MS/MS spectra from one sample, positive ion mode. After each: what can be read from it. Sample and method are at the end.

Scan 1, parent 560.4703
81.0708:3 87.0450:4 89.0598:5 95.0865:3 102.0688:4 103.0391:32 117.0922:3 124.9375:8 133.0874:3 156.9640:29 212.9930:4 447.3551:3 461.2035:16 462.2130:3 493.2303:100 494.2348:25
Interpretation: Ion formula probably C32H66NO4S+. A better scan would help confirm this. Much of the strong signal is not assigned to this ion. Retention time: 314 s.

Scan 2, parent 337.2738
79.0545:8[C6H7+] 81.0701:51[C6H9+] 82.0742:3 83.0858:22[C6H11+] 91.0543:7[C7H7+] 93.0700:17[C7H9+] 95.0856:52[C7H11+] 96.0898:4 97.0659:4 97.1012:16[C7H13+] 105.0699:9[C8H9+] 107.0856:12[C8H11+] 109.1013:25[C8H13+] 119.0870:8 121.1012:13[C9H13+] 123.1170:13[C9H15+] 133.1012:9[C10H13+] 135.1169:7[C10H15+] 137.1345:5 147.1168:7[C11H15+ (C10H22O3 lost)] 149.1344:5 161.1325:6[C12H17+ (C9H20O3 lost)] 163.1505:5 175.1507:3 184.8916:4 245.2302:4 263.2372:6[C18H31O+ (C3H6O2 lost)] 337.2732:100[C21H37O3+ precursor]
Interpretation: Tentatively the lipid MG 18:2 (C21H38O4, [M+H-H2O]+). Estimated probability 0.58. Retention time: 311 s.

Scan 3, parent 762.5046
81.0700:18[C6H9+] 86.0966:6[C5H12N+] 89.0606:5 93.0699:6[C7H9+] 95.0856:16[C7H11+] 109.1013:9[C8H13+] 120.9662:100 137.0597:10[C8H9O2+] 164.0084:52[C2H8NNaO4P+] 184.0734:36 185.0772:9 186.0779:7 277.1793:11[C17H25O3+] 306.2791:9[C20H36NO+] 328.2609:8[C20H35NNaO+] 337.2734:20[C21H37O3+] 359.2551:8[C21H36NaO3+] 426.2379:31[C20H38NNaO5P+] 427.2399:8 457.2324:31[C21H39NaO7P+] 458.2358:10 589.4460:7 599.5049:7[C39H67O4+ (C2H7NNaO4P lost)] 621.4838:27[C39H66NaO4+ (C2H8NO4P lost)] 622.4872:12 719.4648:10[C39H69NaO8P+ (C2H5N lost)] 720.4661:7 762.5029:12[C41H74NNaO8P+ precursor]
Interpretation: Ion formula C41H74NNaO8P+; adduct and structure open. A better scan would help confirm this. Estimated probability 0.92. Retention time: 323 s.

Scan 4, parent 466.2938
79.0545:4 81.0701:18[C6H9+] 83.0857:8[C6H11+] 91.0542:2 93.0700:6[C7H9+] 95.0856:18[C7H11+] 97.1012:5[C7H13+] 105.0700:2 107.0856:4[C8H11+] 109.1013:10[C8H13+] 112.9999:17[CH6O4P+] 119.0856:3 121.1012:5[C9H13+] 123.1169:5[C9H15+] 133.1012:4 135.1168:3 147.1169:3 149.1326:2 161.1327:3 169.0262:26[C4H10O5P+] 187.0368:3 245.2262:2 263.2369:4[C18H31O+] 337.2736:100[C21H37O3+ (CH8NO4P lost)] 338.2769:30 339.2803:2 447.3469:2
Interpretation: [M+NH4]+ of C22H41O7P; a weak lead is CCCCCC=CCC=CCCCCCCCC(=O)OCC(O)COP(=O)(O)OC or something close to it. Estimated probability 0.52. Retention time: 315 s.
Possible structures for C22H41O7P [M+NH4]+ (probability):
  CCCCCC=CCC=CCCCCCCCC(=O)OCC(O)COP(=O)(O)OC (0.52)
  CCCCCC=CCC=CCCCCCCCC(=O)OC(CO)COP(=O)(O)OC (in silico) (0.04)
  none of these (0.44)

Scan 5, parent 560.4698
80.0552:12 81.0318:10 81.0707:27[C6H9+] 87.0448:29[C4H7O2+] 89.0599:100 95.0865:24[C7H11+] 97.0655:14[C6H9O+] 102.0682:14 103.0397:11[C4H7O3+] 109.1021:9[C8H13+] 115.0222:8[C5H7OS+] 115.0763:26[C6H11O2+] 117.0923:12 133.0860:85 143.0078:9 143.0180:37 146.0831:11 146.0951:9 156.9652:13 168.1086:10 184.0750:11 251.1312:10[C11H23O4S+] 262.2550:11 280.2678:10 447.3516:13[C25H51O4S+ (C7H15N lost)] 478.2218:8 493.2306:41 494.2415:11
Interpretation: Ion formula probably C32H66NO4S+. A better scan would help confirm this. Estimated probability 0.72. Retention time: 321 s.
Possible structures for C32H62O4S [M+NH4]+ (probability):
  dodecyl 3-(3-oxo-3-tetradecoxypropyl)sulfanylpropanoate, CCCCCCCCCCCCCCOC(=O)CCSCCC(=O)OCCCCCCCCCCCC (0.41)
  none of these (0.59)

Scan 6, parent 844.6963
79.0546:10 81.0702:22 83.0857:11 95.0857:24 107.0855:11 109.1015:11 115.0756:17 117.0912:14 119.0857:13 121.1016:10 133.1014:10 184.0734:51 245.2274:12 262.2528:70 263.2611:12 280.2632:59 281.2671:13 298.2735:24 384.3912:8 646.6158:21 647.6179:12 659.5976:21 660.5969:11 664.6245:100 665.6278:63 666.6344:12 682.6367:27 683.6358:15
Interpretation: By mass alone: 133.1014 C10H13+, 121.1016 C9H13+, 119.0857 C9H11+, 117.0912 C6H13O2+, 115.0756 C6H11O2+, 109.1015 C8H13+, 107.0855 C8H11+, 95.0857 C7H11+, 83.0857 C6H11+, 81.0702 C6H9+, 79.0546 C6H7+. Retention time: 315 s.

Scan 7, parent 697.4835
79.0545:13[C6H7+] 81.0701:62[C6H9+] 83.0856:11[C6H11+] 91.0552:9[C7H7+] 93.0700:20[C7H9+] 95.0856:64[C7H11+] 97.1012:9[C7H13+] 98.9843:12[H4O4P+] 105.0700:10[C8H9+] 107.0856:17[C8H11+] 109.1013:29[C8H13+] 119.0859:11[C9H11+] 121.1013:16[C9H13+] 123.1168:14[C9H15+] 133.1013:15[C10H13+] 135.1171:10[C10H15+] 147.1170:10[C11H15+] 155.0108:13[C3H8O5P+] 161.1331:8[C12H17+] 245.2265:9[C18H29+] 263.2367:20[C18H31O+] 337.2735:17[C21H37O3+] 493.2292:16 599.5040:100[C39H67O4+ (H3PO4 lost)] 600.5074:54 601.5092:9 657.3777:27 658.3842:13
Interpretation: Tentatively the lipid PA 36:4 (C39H69O8P, [M+H]+). Estimated probability 0.57. Retention time: 314 s.

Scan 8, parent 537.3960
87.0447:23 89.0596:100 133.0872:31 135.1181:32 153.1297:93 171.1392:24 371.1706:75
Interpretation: By mass alone: 89.0596 C4H9O2+, 87.0447 C4H7O2+. Often a marker: 89.0596 (polyethylene glycol unit); isomers are possible. Retention time: 304 s.

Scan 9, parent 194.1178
89.0597:2 95.0492:3[C6H7O+ (C5H9NO lost)] 107.0492:4[C7H7O+ (C4H9NO lost)] 111.9683:1 113.9638:13 131.9744:8 135.0442:50[C8H7O2+ (C3H9N lost)] 136.0475:5 146.0967:3[C10H12N+ (CH4O2 lost)] 149.0596:2 150.0551:7[C8H8NO2+ (C3H8 lost)] 167.0705:4 174.1279:1 178.0500:11 194.1177:100[C11H16NO2+ precursor]
Interpretation: Likely formula C11H15NO2 ([M+H]+, ion C11H16NO2+). Estimated probability 0.73. Retention time: 313 s.

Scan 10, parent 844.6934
79.0544:9[C6H7+] 81.0701:19[C6H9+] 83.0857:11[C6H11+] 91.0542:9[C7H7+] 93.0700:9[C7H9+] 95.0856:25[C7H11+] 97.1013:10[C7H13+] 107.0856:8[C8H11+] 109.1012:12[C8H13+] 119.0854:8[C9H11+] 133.1011:10[C10H13+] 184.0733:27[C9H12O4+•] 245.2267:10[C18H29+] 262.2527:66[C18H32N+] 263.2616:11 280.2632:56[C18H34NO+] 281.2671:10 298.2736:21[C18H36NO2+] 384.3848:9[C24H50NO2+] 646.6147:19[C42H80NO3+ (C6H14O7 lost)] 647.6194:10 659.5974:17 660.6003:12 664.6243:100[C42H82NO4+ (C6H12O6 lost)] 665.6274:57 666.6321:10 682.6345:24[C42H84NO5+ (C6H10O5 lost)] 683.6377:14[C46H83O3+ (C2H11NO7 lost)]
Interpretation: Tentatively the lipid HexCer 42:1;O4 (C48H93NO10, [M+H]+). Estimated probability 0.61. Retention time: 322 s.

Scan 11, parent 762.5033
81.0701:18[C6H9+] 86.0972:6[C5H12N+] 95.0857:17[C7H11+] 109.1014:8[C8H13+] 120.9662:100 137.0597:17[C8H9O2+] 164.0085:55[C2H8NNaO4P+] 184.0736:34 185.0770:8 186.0777:8 277.1798:22[C17H25O3+] 282.2787:10[C18H36NO+] 295.1898:7[C17H27O4+] 306.2786:12[C20H36NO+] 328.2612:12[C20H35NNaO+] 337.2734:26[C21H37O3+] 338.2774:7 359.2566:8 426.2382:39[C20H38NNaO5P+] 427.2427:10 457.2325:34[C21H39NaO7P+] 458.2350:8 589.4469:16 599.5150:7[C36H72O4P+ (C5H2NNaO4 lost)] 621.4794:27 622.4867:14 719.4597:8[C39H69NaO8P+ (C2H5N lost)] 762.5057:13[C41H74NNaO8P+ precursor]
Interpretation: Ion formula C41H74NNaO8P+; adduct and structure open. Another ion of the same compound would help confirm this. Estimated probability 0.95. Retention time: 312 s.

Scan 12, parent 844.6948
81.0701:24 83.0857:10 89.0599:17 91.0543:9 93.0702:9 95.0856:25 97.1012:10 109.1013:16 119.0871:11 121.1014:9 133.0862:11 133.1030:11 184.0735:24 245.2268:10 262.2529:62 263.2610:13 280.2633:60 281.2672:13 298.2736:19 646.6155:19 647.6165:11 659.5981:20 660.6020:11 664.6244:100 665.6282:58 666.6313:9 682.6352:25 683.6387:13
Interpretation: By mass alone: 133.0862 C6H13O3+, 121.1014 C9H13+, 109.1013 C8H13+, 97.1012 C7H13+, 95.0856 C7H11+, 93.0702 C7H9+, 91.0543 C7H7+, 89.0599 C4H9O2+, 83.0857 C6H11+, 81.0701 C6H9+. Often a marker: 89.0599 (polyethylene glycol unit); isomers are possible. Retention time: 327 s.

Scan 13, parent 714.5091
79.0546:14[C6H7+] 81.0701:61[C6H9+] 83.0856:15[C6H11+] 91.0552:10[C7H7+] 93.0699:20[C7H9+] 95.0856:58[C7H11+] 97.1022:8[C7H13+] 107.0856:13[C8H11+] 109.1012:23[C8H13+] 119.0868:10 121.1013:16[C9H13+] 123.1169:14[C9H15+] 133.1028:11 135.1186:12 137.1345:8 149.1348:8 184.0754:9[C12H10NO+] 245.2287:6 263.2370:16[C18H31O+] 337.2794:10 371.1630:17 447.3554:7 573.4862:17[C37H65O4+ (C2H8NO4P lost)] 574.5015:8 575.5147:10 599.5034:100 600.5075:55 601.5219:8
Interpretation: Ion formula probably C39H73NO8P+. Estimated probability 0.83. Retention time: 304 s.

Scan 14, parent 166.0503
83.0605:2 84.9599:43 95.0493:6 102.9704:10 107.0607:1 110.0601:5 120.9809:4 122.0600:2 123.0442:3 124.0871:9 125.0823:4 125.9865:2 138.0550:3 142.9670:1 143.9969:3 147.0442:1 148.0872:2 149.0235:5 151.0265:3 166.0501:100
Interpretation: Ion formula probably C8H8NO3+. A better scan would help confirm this. Retention time: 306 s.

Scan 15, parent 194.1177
89.0599:1 95.0493:7[C6H7O+ (C5H9NO lost)] 107.0493:4[C7H7O+ (C4H9NO lost)] 113.9638:11 123.0805:1 131.9743:6 135.0441:54[C8H7O2+ (C3H9N lost)] 136.0476:6 137.0962:1 149.0599:2[C9H9O2+ (C2H7N lost)] 150.0550:8[C8H8NO2+ (C3H8 lost)] 154.9907:1 166.0502:1 167.0703:7 178.0500:11 194.1177:100[C11H16NO2+ precursor]
Interpretation: Likely formula C11H15NO2 ([M+H]+, ion C11H16NO2+). Estimated probability 0.73. Retention time: 306 s.

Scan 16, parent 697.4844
79.0545:12[C6H7+] 81.0701:57[C6H9+] 83.0857:13[C6H11+] 91.0543:8[C7H7+] 93.0699:20[C7H9+] 95.0856:57[C7H11+] 97.1013:7[C7H13+] 105.0700:9[C8H9+] 107.0855:13[C8H11+] 109.1013:29[C8H13+] 119.0857:10[C9H11+] 121.1012:15[C9H13+] 123.1168:13[C9H15+] 133.1012:12[C10H13+] 135.1169:10[C10H15+] 137.1324:8[C10H17+] 147.0441:7[C9H7O2+] 147.1168:8[C11H15+] 149.1325:7[C11H17+] 155.0104:10[C3H8O5P+] 184.0735:10 245.2262:8[C18H29+] 263.2369:16[C18H31O+] 337.2736:16[C21H37O3+] 447.3460:7[C28H47O4+] 599.5035:100[C39H67O4+ (H3PO4 lost)] 600.5070:55 601.5110:8
Interpretation: Tentatively the lipid PA 36:4 (C39H69O8P, [M+H]+). Estimated probability 0.57. Retention time: 325 s.

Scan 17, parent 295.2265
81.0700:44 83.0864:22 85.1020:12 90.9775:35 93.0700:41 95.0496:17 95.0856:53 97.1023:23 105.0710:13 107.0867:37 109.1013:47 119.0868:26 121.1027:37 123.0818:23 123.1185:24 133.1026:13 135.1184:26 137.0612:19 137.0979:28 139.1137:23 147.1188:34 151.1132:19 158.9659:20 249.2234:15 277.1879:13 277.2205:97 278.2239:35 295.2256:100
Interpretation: Ion formula C18H31O3+; adduct and structure open. A better scan would help confirm this. Retention time: 303 s.

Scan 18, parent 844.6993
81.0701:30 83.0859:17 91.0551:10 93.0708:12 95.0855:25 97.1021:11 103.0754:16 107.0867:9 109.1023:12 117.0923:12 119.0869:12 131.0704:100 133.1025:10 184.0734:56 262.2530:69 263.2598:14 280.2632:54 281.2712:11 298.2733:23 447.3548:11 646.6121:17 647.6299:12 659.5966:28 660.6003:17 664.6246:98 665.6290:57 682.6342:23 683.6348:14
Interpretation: By mass alone: 131.0704 C6H11O3+, 103.0754 C5H11O2+, 95.0855 C7H11+, 91.0551 C7H7+, 83.0859 C6H11+, 81.0701 C6H9+. Retention time: 309 s.

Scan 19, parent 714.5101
79.0545:12[C6H7+] 81.0701:50[C6H9+] 83.0857:9[C6H11+] 91.0553:7 93.0700:18[C7H9+] 95.0856:58[C7H11+] 97.1013:9[C7H13+] 101.0598:70[C5H9O2+] 105.0699:7[C8H9+] 107.0856:15[C8H11+] 109.1013:30[C8H13+] 119.0869:8 121.1013:14[C9H13+] 123.1170:12[C9H15+] 133.1012:11[C10H13+] 135.1167:10[C10H15+] 147.1187:7 155.0106:10[C3H8O5P+] 245.2305:7 263.2371:14[C18H31O+] 337.2738:10[C21H37O3+] 447.3475:7[C28H47O4+] 573.4887:18[C37H65O4+ (C2H8NO4P lost)] 574.4906:8 575.5039:10[C37H67O4+ (C2H6NO4P lost)] 599.5037:100 600.5068:52 601.5121:8
Interpretation: Ion formula probably C39H73NO8P+. Estimated probability 0.83. Retention time: 309 s.

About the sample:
Organism: Zea mays with Bacillus subtilis
Mass spectrometer: Q-Exactive
Preparation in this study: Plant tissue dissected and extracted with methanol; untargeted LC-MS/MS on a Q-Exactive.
Extract: methanol
Material: corn plant tissue
Treatment: Bacillus subtilis inoculation
Dataset: Corn-Bacillus Interaction V
Accession: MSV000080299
